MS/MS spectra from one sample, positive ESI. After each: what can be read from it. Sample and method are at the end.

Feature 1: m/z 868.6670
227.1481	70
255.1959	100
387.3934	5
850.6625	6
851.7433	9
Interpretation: C46H94NO13+; most likely C46H90O13 as [M+NH4]+. No structure assigned. Class: Glycerolipids. This scan alone may not settle the call. Eluted at 42.9 min.
Annotated peaks: 255.1959 C15H27O3+ | 850.6625 C46H92NO12+ (H2O lost)
Structure candidates for C46H90O13 [M+NH4]+, most likely first: CCCCCCCCCCCCCC(=O)OCCOCCOCCOCCOCCOCCOCCOCCOCCOCCOC(=O)CCCCCCCCCCC (in silico): 18% | other: 82%

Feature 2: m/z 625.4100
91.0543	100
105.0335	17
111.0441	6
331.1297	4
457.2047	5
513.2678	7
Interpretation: Best ion formula, uncertain: C38H57O7+. This ion alone may not settle the call. Eluted at 43.5 min.
Annotated peaks: 91.0543 C7H7+ | 105.0335 C7H5O+ | 111.0441 C6H7O2+

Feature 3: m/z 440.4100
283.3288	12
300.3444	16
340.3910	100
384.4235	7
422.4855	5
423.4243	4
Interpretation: Best ion formula, uncertain: C27H54NO3+. Eluted at 43.4 min.
Annotated peaks: 340.3910 C23H50N+
Structure candidates for C27H53NO3 [M+H]+, most likely first: CCCCCCCCCCCCCCCCCCCCCCCNC(=O)CCC(=O)O (in silico): 15% | other: 85%

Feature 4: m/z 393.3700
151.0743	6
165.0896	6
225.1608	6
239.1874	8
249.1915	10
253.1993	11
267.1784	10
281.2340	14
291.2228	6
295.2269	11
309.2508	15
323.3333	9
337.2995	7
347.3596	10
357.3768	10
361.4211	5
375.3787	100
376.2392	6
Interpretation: Best ion formula, uncertain: C26H49O2+. This scan alone may not settle the call. Much of the strong signal is not assigned to this ion. Eluted at 43.5 min.

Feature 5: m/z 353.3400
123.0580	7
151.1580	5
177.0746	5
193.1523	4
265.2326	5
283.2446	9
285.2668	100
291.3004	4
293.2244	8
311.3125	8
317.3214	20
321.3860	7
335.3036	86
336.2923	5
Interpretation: Best ion formula, uncertain: C23H45O2+. This scan alone may not settle the call. Eluted at 43.3 min.

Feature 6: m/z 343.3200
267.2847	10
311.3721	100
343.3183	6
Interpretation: Best ion formula, uncertain: C21H43O3+. Much of the strong signal is not assigned to this ion. Eluted at 43.4 min.

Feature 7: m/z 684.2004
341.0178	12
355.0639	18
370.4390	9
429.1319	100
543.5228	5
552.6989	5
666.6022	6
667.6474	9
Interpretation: Reads as siloxane background ion. This scan alone may not settle the call. Eluted at 43.0 min.

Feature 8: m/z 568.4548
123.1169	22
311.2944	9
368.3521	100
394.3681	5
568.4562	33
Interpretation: C33H62NO6+; most likely C33H61NO6 as [M+H]+. No structure assigned. Eluted at 42.9 min.
Annotated peaks: 123.1169 C9H15+ | 311.2944 C20H39O2+ | 368.3521 C23H46NO2+ | 394.3681 C25H48NO2+ | 568.4562 precursor
Structure candidates for C33H61NO6 [M+H]+, most likely first: CCCCCCCCCCCCCCCCCC(=O)OCCN1C(C)(C)CC(OC(=O)CCC(=O)O)CC1(C)C (in silico): 21% | other: 79%

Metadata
Organism or sample type: Homo sapiens
Mass spectrometer: LTQ Orbitrap Velos
Method: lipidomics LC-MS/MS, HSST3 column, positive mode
Treatment: mock infection (control)
Time: 24 h
Material: primary lung fibroblasts
Title: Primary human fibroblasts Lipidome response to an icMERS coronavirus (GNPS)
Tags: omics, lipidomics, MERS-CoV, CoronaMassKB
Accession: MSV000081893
